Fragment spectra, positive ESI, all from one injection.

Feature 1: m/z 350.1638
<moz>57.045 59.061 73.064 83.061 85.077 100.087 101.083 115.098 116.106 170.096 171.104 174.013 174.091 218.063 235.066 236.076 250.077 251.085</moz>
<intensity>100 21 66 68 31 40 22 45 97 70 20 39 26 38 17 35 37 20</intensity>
<assignment>"C2H5N2+" "C2H7N2+" "C4H9O+" "C4H7N2+" "C4H9N2+" "C4H10N3+" "" "C4H11N4+" "" "" "" "" "" "C12H12NOS+" "C10H11N4OS+" "" "C10H12N5OS+" "C12H15N2O2S+"</assignment>
Call: Ion formula probably C16H24N5O2S+. Estimated probability 0.76. Retention 8.4 min.

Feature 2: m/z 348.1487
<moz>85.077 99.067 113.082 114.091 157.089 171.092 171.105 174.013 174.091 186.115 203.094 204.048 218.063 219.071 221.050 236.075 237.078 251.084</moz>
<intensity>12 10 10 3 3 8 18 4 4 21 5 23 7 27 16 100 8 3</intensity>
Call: Fragments with one fitting formula: 85.077 C4H9N2+. Formula candidates: C16H22N5O2S+ 0.17. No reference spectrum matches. Retention 8.4 min.

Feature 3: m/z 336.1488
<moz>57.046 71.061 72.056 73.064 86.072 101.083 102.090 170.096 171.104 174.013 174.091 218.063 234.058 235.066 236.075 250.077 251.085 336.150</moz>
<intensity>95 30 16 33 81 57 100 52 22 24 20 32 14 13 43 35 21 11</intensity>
<assignment>"C2H5N2+" "C3H7N2+" "" "C4H9O+" "C3H8N3+" "" "" "" "" "" "" "C12H12NOS+" "C12H12NO2S+" "C10H11N4OS+" "" "C10H12N5OS+" "C12H15N2O2S+" "precursor"</assignment>
Call: Ion formula probably C15H22N5O2S+. Estimated probability 0.76. Retention 8.4 min.

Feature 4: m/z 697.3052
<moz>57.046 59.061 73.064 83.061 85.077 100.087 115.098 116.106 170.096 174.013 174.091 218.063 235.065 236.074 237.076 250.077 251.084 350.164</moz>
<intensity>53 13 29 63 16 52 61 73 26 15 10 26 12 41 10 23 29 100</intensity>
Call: Fragments with one fitting formula: 85.077 C4H9N2+, 59.061 C2H7N2+, 57.046 C2H5N2+. Formula: undetermined. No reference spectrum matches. Retention 8.4 min.

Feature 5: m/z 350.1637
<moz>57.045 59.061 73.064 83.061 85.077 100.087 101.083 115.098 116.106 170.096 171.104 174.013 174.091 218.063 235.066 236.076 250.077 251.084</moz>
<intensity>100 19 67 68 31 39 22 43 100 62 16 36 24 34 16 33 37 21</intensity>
<assignment>"C2H5N2+" "C2H7N2+" "C4H9O+" "C4H7N2+" "C4H9N2+" "C4H10N3+" "" "C4H11N4+" "" "" "" "" "" "C12H12NOS+" "C10H11N4OS+" "" "C10H12N5OS+" "C12H15N2O2S+"</assignment>
Call: Ion formula probably C16H24N5O2S+. Estimated probability 0.76. Retention 8.4 min.

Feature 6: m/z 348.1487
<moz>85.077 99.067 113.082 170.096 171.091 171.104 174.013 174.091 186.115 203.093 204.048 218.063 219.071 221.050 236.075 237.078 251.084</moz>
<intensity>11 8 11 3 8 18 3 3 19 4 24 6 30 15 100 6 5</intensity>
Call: Fragments with one fitting formula: 85.077 C4H9N2+. Formula candidates: C16H22N5O2S+ 0.18. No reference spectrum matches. Retention 8.4 min.

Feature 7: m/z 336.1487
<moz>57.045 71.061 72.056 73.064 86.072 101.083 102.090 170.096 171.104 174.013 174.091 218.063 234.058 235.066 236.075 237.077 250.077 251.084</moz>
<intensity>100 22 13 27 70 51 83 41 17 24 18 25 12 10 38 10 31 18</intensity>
<assignment>"C2H5N2+" "C3H7N2+" "" "C4H9O+" "C3H8N3+" "" "" "" "" "" "" "C12H12NOS+" "C12H12NO2S+" "C10H11N4OS+" "" "" "C10H12N5OS+" "C12H15N2O2S+"</assignment>
Call: Ion formula probably C15H22N5O2S+. Estimated probability 0.76. Retention 8.4 min.

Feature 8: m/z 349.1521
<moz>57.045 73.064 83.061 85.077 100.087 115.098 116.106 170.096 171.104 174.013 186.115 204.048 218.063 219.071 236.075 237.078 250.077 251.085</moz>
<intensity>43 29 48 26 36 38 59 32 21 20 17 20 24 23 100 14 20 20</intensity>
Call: Fragments with one fitting formula: 85.077 C4H9N2+, 57.045 C2H5N2+. Formula: undetermined. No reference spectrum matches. Retention 8.4 min.

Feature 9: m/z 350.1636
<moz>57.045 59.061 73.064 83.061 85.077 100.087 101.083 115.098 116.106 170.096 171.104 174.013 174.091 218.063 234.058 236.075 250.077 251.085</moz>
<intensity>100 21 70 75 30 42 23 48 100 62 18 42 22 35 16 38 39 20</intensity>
<assignment>"C2H5N2+" "C2H7N2+" "C4H9O+" "C4H7N2+" "C4H9N2+" "C4H10N3+" "" "C4H11N4+" "" "" "" "" "" "C12H12NOS+" "C12H12NO2S+" "" "C10H12N5OS+" "C12H15N2O2S+"</assignment>
Call: Ion formula probably C16H24N5O2S+. Estimated probability 0.76. Retention 8.4 min.

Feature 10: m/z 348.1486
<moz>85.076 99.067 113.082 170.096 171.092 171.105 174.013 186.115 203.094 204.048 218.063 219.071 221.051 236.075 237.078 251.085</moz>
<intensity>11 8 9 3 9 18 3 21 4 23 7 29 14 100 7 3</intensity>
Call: Fragments with one fitting formula: 85.076 C4H9N2+. Formula candidates: C16H22N5O2S+ 0.16. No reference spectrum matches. Retention 8.4 min.

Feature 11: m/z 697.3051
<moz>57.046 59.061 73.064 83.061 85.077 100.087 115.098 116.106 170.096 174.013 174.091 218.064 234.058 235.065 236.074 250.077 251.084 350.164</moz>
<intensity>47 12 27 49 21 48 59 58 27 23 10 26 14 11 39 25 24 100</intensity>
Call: Fragments with one fitting formula: 85.077 C4H9N2+, 59.061 C2H7N2+, 57.046 C2H5N2+. Formula: undetermined. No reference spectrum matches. Retention 8.4 min.

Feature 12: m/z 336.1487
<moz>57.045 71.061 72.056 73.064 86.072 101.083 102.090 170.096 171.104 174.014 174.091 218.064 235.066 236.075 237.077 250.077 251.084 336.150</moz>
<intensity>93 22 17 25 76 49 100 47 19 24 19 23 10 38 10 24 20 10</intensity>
<assignment>"C2H5N2+" "C3H7N2+" "" "C4H9O+" "C3H8N3+" "" "" "" "" "" "" "C12H12NOS+" "C10H11N4OS+" "" "" "C10H12N5OS+" "C12H15N2O2S+" "precursor"</assignment>
Call: Ion formula probably C15H22N5O2S+. Estimated probability 0.76. Retention 8.4 min.

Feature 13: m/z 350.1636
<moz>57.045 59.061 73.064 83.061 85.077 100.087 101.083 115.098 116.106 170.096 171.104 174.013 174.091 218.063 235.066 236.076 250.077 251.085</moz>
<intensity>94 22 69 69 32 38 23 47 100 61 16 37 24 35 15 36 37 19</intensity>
<assignment>"C2H5N2+" "C2H7N2+" "C4H9O+" "C4H7N2+" "C4H9N2+" "C4H10N3+" "" "C4H11N4+" "" "" "" "" "" "C12H12NOS+" "C10H11N4OS+" "" "C10H12N5OS+" "C12H15N2O2S+"</assignment>
Call: Ion formula probably C16H24N5O2S+. Estimated probability 0.76. Retention 8.4 min.

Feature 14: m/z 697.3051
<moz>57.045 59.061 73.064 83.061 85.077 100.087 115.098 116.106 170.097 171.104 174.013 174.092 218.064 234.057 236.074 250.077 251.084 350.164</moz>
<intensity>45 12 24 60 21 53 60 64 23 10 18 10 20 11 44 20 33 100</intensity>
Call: Fragments with one fitting formula: 85.077 C4H9N2+, 59.061 C2H7N2+, 57.045 C2H5N2+. Formula: undetermined. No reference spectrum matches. Retention 8.4 min.

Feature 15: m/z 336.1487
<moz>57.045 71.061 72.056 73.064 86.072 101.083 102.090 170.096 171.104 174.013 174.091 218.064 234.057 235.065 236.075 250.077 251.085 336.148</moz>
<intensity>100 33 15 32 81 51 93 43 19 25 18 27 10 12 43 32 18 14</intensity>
<assignment>"C2H5N2+" "C3H7N2+" "" "C4H9O+" "C3H8N3+" "" "" "" "" "" "" "C12H12NOS+" "" "C10H11N4OS+" "" "C10H12N5OS+" "C12H15N2O2S+" "precursor"</assignment>
Call: Ion formula probably C15H22N5O2S+. Estimated probability 0.76. Retention 8.4 min.

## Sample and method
Source given for the study: environmental samples
Run details: method: carbonyl derivatization
Title: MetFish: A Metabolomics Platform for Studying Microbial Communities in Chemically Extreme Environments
